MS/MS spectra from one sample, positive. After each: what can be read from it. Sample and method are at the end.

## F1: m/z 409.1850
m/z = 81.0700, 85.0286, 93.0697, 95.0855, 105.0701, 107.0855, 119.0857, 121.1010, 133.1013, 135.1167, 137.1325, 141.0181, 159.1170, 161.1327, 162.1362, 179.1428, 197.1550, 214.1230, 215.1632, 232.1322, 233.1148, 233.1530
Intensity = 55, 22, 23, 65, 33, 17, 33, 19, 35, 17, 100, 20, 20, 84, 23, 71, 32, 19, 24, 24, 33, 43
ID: Ion formula probably C21H29O8+. (p = 0.60). Retention time: 3.8 min.
Assigned peaks: 81.0700 = C6H9+; 85.0286 = C4H5O2+; 93.0697 = C7H9+; 95.0855 = C7H11+; 105.0701 = C8H9+; 107.0855 = C8H11+; 119.0857 = C9H11+; 121.1010 = C9H13+; 133.1013 = C10H13+; 135.1167 = C10H15+; 137.1325 = C10H17+; 141.0181 = C6H5O4+; 159.1170 = C12H15+; 161.1327 = C12H17+; 179.1428 = C12H19O+; 215.1632 = C12H23O3+ (loss of C9H6O5); 233.1530 = C15H21O2+ (loss of C6H8O6)

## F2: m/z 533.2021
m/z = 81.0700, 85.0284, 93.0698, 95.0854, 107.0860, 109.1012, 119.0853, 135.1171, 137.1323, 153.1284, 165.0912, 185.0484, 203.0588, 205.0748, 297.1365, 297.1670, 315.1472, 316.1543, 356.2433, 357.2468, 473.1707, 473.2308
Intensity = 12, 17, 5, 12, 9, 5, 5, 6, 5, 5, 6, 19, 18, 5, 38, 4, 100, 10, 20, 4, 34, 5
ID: Fragments with one fitting formula: 165.0912 C10H13O2+, 137.1323 C10H17+, 135.1171 C10H15+, 107.0860 C8H11+, 95.0854 C7H11+, 85.0284 C4H5O2+, 81.0700 C6H9+. No formula scored well. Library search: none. Retention time: 3.8 min.

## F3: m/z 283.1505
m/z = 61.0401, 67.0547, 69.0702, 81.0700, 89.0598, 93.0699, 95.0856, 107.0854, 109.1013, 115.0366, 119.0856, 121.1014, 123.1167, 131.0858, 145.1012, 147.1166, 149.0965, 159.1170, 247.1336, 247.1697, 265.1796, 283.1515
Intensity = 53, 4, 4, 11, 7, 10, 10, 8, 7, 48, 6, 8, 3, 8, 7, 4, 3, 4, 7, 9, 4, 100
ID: Ion formula probably C13H24NaO5+. This ion alone may not settle the call. (p = 0.68). Retention time: 3.9 min.
Assigned peaks: 67.0547 = C5H7+; 69.0702 = C5H9+; 81.0700 = C6H9+; 89.0598 = C4H9O2+ (loss of C9H15NaO3); 93.0699 = C7H9+ (loss of C6H15NaO5); 95.0856 = C7H11+ (loss of C6H13NaO5); 107.0854 = C8H11+ (loss of C5H13NaO5); 109.1013 = C8H13+ (loss of C5H11NaO5); 115.0366 = C3H8NaO3+ (loss of C10H16O2); 119.0856 = C9H11+ (loss of C4H13NaO5); 121.1014 = C9H13+ (loss of C4H11NaO5); 123.1167 = C9H15+ (loss of C4H9NaO5); 131.0858 = C10H11+ (loss of C3H13NaO5); 145.1012 = C11H13+ (loss of C2H11NaO5); 147.1166 = C11H15+ (loss of C2H9NaO5); 149.0965 = C10H13O+ (loss of C3H11NaO4); 159.1170 = C12H15+ (loss of CH9NaO5); 283.1515 = precursor

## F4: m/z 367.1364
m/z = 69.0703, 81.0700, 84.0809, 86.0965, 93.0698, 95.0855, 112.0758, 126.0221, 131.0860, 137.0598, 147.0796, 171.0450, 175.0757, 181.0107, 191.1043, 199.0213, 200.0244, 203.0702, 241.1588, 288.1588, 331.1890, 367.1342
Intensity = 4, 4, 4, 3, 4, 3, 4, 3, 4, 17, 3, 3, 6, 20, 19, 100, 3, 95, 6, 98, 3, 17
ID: Ion formula probably C16H24NaO8+. Retention time: 3.9 min.

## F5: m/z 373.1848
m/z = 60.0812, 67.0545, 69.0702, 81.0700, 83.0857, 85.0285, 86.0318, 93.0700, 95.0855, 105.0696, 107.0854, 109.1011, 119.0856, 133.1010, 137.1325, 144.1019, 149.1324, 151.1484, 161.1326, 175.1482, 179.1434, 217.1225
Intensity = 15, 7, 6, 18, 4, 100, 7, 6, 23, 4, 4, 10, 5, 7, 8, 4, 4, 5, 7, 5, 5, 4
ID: Ion formula probably C18H29O8+. (p = 0.62). Retention time: 3.9 min.
Assigned peaks: 67.0545 = C5H7+; 69.0702 = C5H9+; 81.0700 = C6H9+; 83.0857 = C6H11+; 85.0285 = C4H5O2+; 93.0700 = C7H9+; 95.0855 = C7H11+; 105.0696 = C8H9+; 109.1011 = C8H13+; 119.0856 = C9H11+; 133.1010 = C10H13+; 137.1325 = C10H17+; 151.1484 = C11H19+; 161.1326 = C12H17+; 175.1482 = C13H19+ (loss of C5H10O8); 179.1434 = C12H19O+ (loss of C6H10O7)

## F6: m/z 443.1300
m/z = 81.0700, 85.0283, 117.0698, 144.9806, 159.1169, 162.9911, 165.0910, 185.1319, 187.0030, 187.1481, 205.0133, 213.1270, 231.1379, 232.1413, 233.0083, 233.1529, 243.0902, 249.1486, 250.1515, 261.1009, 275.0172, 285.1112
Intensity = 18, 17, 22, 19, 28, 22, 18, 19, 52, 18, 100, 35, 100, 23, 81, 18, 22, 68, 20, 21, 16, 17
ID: Fragments with one fitting formula: 159.1169 C12H15+, 117.0698 C9H9+, 85.0283 C4H5O2+, 81.0700 C6H9+. No formula scored well. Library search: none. Retention time: 3.9 min.

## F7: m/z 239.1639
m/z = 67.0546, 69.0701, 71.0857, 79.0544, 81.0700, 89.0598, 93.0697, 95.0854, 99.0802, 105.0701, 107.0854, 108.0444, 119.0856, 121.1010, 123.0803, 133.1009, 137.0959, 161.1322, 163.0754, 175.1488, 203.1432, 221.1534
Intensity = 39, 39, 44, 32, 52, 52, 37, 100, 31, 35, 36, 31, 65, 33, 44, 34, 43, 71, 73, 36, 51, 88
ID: Mass differences fit H2O to 221.1534, 2 H2O to 203.1432, CH2O2 + H2O to 175.1488. Fragments with one fitting formula: 161.1322 C12H17+, 137.0959 C9H13O+, 133.1009 C10H13+, 123.0803 C8H11O+, 121.1010 C9H13+, 119.0856 C9H11+, 107.0854 C8H11+, 105.0701 C8H9+, 99.0802 C6H11O+, 95.0854 C7H11+, 93.0697 C7H9+, 89.0598 C4H9O2+, 81.0700 C6H9+, 79.0544 C6H7+, 71.0857 C5H11+, 69.0701 C5H9+, 67.0546 C5H7+. Often a marker: 89.0598 (polyethylene glycol unit); isomers are possible. No formula scored well. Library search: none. Retention time: 3.9 min.

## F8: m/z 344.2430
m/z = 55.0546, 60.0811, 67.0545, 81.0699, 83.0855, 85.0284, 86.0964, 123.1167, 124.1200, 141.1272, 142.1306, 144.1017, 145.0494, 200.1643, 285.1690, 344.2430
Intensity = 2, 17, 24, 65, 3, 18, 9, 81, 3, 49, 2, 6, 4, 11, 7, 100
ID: Ion C18H34NO5+, likely [M+H]+ of C18H33NO5; structure open. (p = 0.86). Retention time: 4.0 min.
Assigned peaks: 60.0811 = C3H10N+; 67.0545 = C5H7+; 81.0699 = C6H9+; 85.0284 = C4H5O2+; 86.0964 = C5H12N+; 123.1167 = C9H15+; 141.1272 = C9H17O+; 144.1017 = C7H14NO2+; 145.0494 = C6H9O4+ (loss of C12H25NO); 200.1643 = C11H22NO2+ (loss of C7H12O3); 285.1690 = C15H25O5+ (loss of C3H9N); 344.2430 = precursor

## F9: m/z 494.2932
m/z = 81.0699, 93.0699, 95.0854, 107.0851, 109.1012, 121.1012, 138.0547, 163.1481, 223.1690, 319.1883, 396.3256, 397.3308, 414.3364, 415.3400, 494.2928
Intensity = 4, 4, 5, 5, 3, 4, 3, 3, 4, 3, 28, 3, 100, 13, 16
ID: Ion C27H44NO5S+, likely [M+H]+ of C27H43NO5S; structure open. (p = 0.78). Retention time: 4.0 min.
Assigned peaks: 81.0699 = C6H9+; 95.0854 = C7H11+; 107.0851 = C8H11+; 223.1690 = C14H23O2+; 396.3256 = C27H42NO+ (loss of H2O4S); 414.3364 = C27H44NO2+ (loss of SO3); 494.2928 = precursor

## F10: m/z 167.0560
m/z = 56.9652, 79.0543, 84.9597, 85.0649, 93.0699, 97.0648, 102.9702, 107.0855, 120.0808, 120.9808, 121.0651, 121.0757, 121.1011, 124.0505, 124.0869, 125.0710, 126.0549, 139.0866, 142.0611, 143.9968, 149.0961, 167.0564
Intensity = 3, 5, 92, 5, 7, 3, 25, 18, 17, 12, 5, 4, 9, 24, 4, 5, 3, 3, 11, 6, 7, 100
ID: Ion C6H7N4O2+, likely [M+H]+ of C6H6N4O2; structure open. Much of the strong signal is not assigned to this ion. Retention time: 4.0 min.

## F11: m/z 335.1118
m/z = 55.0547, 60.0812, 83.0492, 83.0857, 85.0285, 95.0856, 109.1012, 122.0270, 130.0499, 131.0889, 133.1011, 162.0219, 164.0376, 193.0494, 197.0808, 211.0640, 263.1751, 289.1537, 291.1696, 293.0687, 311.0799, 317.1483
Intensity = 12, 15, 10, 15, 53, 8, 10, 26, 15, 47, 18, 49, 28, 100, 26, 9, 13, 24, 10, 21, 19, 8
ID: Ion formula probably C17H19O7+. Retention time: 4.1 min.

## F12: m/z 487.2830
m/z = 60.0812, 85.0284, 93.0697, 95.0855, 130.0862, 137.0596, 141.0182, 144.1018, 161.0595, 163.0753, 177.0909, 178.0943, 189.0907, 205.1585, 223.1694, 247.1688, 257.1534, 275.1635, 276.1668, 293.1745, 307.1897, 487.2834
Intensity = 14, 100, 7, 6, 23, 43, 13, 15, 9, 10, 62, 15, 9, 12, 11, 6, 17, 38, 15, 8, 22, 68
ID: Tentative formulas, best first: C24H43N2O6S+ (96% of fragment height). Under C24H43N2O6S+: assigned ions: 307.1897 C18H27O4+, 293.1745 C17H25O4+, 275.1635 C17H23O3+, 257.1534 C17H21O2+, 247.1688 C16H23O2+, 223.1694 C14H23O2+, 205.1585 C14H21O+, 189.0907 C12H13O2+, 177.0909 C11H13O2+, 163.0753 C10H11O2+, 161.0595 C10H9O2+, 144.1018 C7H14NO2+, 141.0182 C6H5O4+, 137.0596 C8H9O2+, 130.0862 C6H12NO2+, 95.0855 C7H11+, 93.0697 C7H9+, 85.0284 C4H5O2+, 60.0812 C3H10N+. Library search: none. Retention time: 4.1 min.

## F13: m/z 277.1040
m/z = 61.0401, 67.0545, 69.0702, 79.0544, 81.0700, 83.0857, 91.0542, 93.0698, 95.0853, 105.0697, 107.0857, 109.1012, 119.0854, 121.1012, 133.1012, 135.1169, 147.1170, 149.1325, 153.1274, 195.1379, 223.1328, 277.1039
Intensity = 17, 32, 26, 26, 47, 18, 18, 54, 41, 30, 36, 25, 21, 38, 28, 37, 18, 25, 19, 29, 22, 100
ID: Ion C13H18NaO5+, likely [M+Na]+ of C13H18O5; structure open. This ion alone may not settle the call. (p = 0.84). Retention time: 4.1 min.
Assigned peaks: 67.0545 = C5H7+; 69.0702 = C5H9+; 79.0544 = C6H7+ (loss of C7H11NaO5); 81.0700 = C6H9+ (loss of C7H9NaO5); 83.0857 = C6H11+ (loss of C7H7NaO5); 91.0542 = C7H7+ (loss of C6H11NaO5); 93.0698 = C7H9+ (loss of C6H9NaO5); 95.0853 = C7H11+ (loss of C6H7NaO5); 105.0697 = C8H9+ (loss of C5H9NaO5); 107.0857 = C8H11+ (loss of C5H7NaO5); 109.1012 = C8H13+ (loss of C5H5NaO5); 119.0854 = C9H11+ (loss of C4H7NaO5); 121.1012 = C9H13+ (loss of C4H5NaO5); 133.1012 = C10H13+ (loss of C3H5NaO5); 135.1169 = C10H15+ (loss of C3H3NaO5); 147.1170 = C11H15+ (loss of C2H3NaO5); 149.1325 = C11H17+ (loss of C2HNaO5); 153.1274 = C10H17O+ (loss of C3HNaO4); 277.1039 = precursor

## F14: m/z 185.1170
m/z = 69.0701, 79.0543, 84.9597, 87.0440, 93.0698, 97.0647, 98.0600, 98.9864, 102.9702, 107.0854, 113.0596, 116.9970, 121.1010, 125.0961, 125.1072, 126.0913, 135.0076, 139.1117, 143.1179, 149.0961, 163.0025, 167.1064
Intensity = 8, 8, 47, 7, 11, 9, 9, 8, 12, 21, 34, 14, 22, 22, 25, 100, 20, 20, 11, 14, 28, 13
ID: Ion formula probably C10H17O3+. Much of the strong signal is not assigned to this ion. Retention time: 4.2 min.

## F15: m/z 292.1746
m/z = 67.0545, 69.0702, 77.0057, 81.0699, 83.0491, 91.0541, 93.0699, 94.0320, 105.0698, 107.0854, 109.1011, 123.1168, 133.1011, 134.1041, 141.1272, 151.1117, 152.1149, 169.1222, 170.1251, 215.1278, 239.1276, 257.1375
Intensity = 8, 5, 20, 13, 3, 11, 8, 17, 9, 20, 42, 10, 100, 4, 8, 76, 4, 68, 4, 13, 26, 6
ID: Tentative formulas, best first: C13H26NO6+ (85% of fragment height). Under C13H26NO6+: main product ions: 257.1375 C13H21O5+, 239.1276 C13H19O4+, 215.1278 C11H19O4+, 169.1222 C10H17O2+, 151.1117 C10H15O+, 141.1272 C9H17O+, 133.1011 C10H13+, 123.1168 C9H15+, 109.1011 C8H13+, 107.0854 C8H11+, 105.0698 C8H9+, 93.0699 C7H9+, 91.0541 C7H7+, 81.0699 C6H9+, 69.0702 C5H9+, 67.0545 C5H7+. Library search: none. Retention time: 4.2 min.

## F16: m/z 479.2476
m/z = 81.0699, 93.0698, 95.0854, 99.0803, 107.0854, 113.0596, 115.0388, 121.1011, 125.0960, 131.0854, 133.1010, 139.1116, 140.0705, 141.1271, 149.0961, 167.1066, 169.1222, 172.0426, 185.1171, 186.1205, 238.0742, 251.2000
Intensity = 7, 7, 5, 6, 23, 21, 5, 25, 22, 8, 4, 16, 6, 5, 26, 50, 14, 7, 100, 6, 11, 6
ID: Fragments with one fitting formula: 169.1222 C10H17O2+, 149.0961 C10H13O+, 140.0705 C7H10NO2+, 139.1116 C9H15O+, 131.0854 C10H11+, 125.0960 C8H13O+, 121.1011 C9H13+, 113.0596 C6H9O2+, 107.0854 C8H11+, 99.0803 C6H11O+, 93.0698 C7H9+, 81.0699 C6H9+. No formula scored well. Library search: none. Retention time: 4.2 min.

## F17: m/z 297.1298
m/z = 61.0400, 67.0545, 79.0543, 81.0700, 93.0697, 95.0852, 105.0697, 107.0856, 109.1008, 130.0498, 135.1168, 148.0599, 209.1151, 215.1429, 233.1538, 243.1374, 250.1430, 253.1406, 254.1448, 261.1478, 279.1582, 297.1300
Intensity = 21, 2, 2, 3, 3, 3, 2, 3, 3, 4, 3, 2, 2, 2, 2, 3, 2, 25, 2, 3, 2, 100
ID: Mass differences fit CO2 to 253.1406. Fragments with one fitting formula: 135.1168 C10H15+, 130.0498 C5H8NO3+, 109.1008 C8H13+, 107.0856 C8H11+, 105.0697 C8H9+, 95.0852 C7H11+, 93.0697 C7H9+, 81.0700 C6H9+, 79.0543 C6H7+, 67.0545 C5H7+. No formula scored well. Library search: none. Retention time: 4.2 min.

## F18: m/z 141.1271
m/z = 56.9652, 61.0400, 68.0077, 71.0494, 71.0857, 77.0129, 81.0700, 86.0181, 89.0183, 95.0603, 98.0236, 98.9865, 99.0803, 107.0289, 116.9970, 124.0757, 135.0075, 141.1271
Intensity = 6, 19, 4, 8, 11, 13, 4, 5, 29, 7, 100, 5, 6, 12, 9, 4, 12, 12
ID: Ion C9H17O+, likely [M+H]+ of C9H16O; structure open. Much of the strong signal is not assigned to this ion. Retention time: 4.2 min.

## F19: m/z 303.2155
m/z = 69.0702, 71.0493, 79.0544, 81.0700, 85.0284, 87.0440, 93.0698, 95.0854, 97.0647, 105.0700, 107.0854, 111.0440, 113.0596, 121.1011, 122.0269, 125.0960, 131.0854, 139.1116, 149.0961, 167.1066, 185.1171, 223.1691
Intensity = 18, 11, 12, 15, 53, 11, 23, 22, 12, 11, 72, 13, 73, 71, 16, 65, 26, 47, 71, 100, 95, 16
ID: Fragments with one fitting formula: 139.1116 C9H15O+, 131.0854 C10H11+, 125.0960 C8H13O+, 121.1011 C9H13+, 113.0596 C6H9O2+, 107.0854 C8H11+, 105.0700 C8H9+, 97.0647 C6H9O+, 95.0854 C7H11+, 93.0698 C7H9+, 87.0440 C4H7O2+, 85.0284 C4H5O2+, 81.0700 C6H9+, 79.0544 C6H7+, 71.0493 C4H7O+, 69.0702 C5H9+. Tentative formulas, best first: C16H31O5+ (88% of fragment height). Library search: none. Retention time: 4.2 min.

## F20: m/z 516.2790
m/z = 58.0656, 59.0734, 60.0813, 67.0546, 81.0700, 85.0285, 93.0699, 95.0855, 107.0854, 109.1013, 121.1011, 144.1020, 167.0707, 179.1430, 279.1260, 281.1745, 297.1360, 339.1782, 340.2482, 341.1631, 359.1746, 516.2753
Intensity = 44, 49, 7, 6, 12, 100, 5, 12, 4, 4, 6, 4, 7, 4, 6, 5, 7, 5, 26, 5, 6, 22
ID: Ion formula probably C25H42NO10+. (p = 0.63). Retention time: 4.2 min.
Assigned peaks: 58.0656 = C3H8N+; 60.0813 = C3H10N+; 67.0546 = C5H7+; 81.0700 = C6H9+; 85.0285 = C4H5O2+; 93.0699 = C7H9+; 95.0855 = C7H11+; 107.0854 = C8H11+; 121.1011 = C9H13+; 167.0707 = C9H11O3+; 281.1745 = C16H25O4+; 340.2482 = C19H34NO4+ (loss of C6H8O6); 516.2753 = precursor

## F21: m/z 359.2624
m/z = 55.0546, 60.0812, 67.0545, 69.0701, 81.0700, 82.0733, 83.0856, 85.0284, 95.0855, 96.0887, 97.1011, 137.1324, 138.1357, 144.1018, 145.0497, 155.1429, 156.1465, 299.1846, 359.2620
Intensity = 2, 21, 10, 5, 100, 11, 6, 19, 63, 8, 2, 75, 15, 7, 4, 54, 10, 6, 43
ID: Fragments with one fitting formula: 155.1429 C10H19O+, 144.1018 C7H14NO2+, 137.1324 C10H17+, 95.0855 C7H11+, 85.0284 C4H5O2+, 83.0856 C6H11+, 81.0700 C6H9+, 67.0545 C5H7+, 60.0812 C3H10N+. Often a marker: 85.0284 (the acylcarnitine marker); isomers are possible. No formula scored well. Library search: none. Retention time: 4.3 min.

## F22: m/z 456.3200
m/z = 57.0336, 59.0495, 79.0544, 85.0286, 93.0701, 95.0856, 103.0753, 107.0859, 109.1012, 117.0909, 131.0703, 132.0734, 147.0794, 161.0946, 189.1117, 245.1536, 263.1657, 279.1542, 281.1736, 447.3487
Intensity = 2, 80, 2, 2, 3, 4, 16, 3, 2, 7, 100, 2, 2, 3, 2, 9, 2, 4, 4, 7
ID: Fragments with one fitting formula: 131.0703 C6H11O3+, 117.0909 C6H13O2+, 103.0753 C5H11O2+, 59.0495 C3H7O+. No formula scored well. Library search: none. Retention time: 4.3 min.

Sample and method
Sample origin: Homo sapiens
Instrument: Q Exactive
Preparation in this study: Urine analyzed by C18 reversed-phase UHPLC on a Q Exactive mass spectrometer in positive ionization mode.
Sample metadata: material: urine; clinical group: type 1 diabetes; method: C18 RP-UHPLC positive mode, Q Exactive
Study: SEED Grants - - Urine
